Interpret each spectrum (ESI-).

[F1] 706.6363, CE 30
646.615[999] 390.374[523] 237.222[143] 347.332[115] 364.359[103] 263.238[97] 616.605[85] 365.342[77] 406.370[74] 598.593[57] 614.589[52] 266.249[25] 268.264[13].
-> Tentatively the lipid Cer 42:2;O2 (C42H81NO3, [M+CH3COO]-). Estimated probability 0.59. Observed at 448 s.
Peaks: 646.615 C42H80NO3- (loss of C2H4O2); 616.605 C41H78NO2- (loss of C3H6O3); 614.589 C41H76NO2- (loss of C3H8O3); 598.593 C41H76NO-; 406.370 C26H48NO2-; 390.374 C26H48NO-; 365.342 C24H45O2-; 364.359 C24H46NO-; 347.332 C24H43O-; 263.238 C18H31O-; 237.222 C16H29O-

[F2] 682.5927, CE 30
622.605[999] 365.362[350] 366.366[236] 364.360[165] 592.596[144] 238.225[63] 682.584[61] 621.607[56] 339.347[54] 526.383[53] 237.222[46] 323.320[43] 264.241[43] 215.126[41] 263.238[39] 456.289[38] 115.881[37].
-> Likely the lipid Cer 42:2;O2 (C42H81NO3, [M+Cl]-). Another ion of the same compound would help confirm this. Estimated probability 0.74. Observed at 448 s.
Peaks: 682.584 C42H81ClNO3- precursor; 237.222 C16H29O-

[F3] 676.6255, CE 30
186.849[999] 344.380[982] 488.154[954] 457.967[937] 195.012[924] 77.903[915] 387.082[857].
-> Tentative composition C43H82NO4-. A better scan would help confirm this. Some main peaks are unassigned, so the spectrum may be mixed. Observed at 450 s.

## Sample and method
Organism or sample type: Homo sapiens
Acquired on: Thermo Q Exactive HF hybrid Orbitrap
Study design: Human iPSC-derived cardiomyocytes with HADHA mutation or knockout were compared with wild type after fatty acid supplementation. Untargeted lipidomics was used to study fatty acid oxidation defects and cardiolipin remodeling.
Material: iPSC-derived cardiomyocytes
Method: reversed phase C18, negative mode
Genotype: HADHA mutant
Time: 12 days
Mass range: lowmz
Treatment: fatty acid supplementation
Data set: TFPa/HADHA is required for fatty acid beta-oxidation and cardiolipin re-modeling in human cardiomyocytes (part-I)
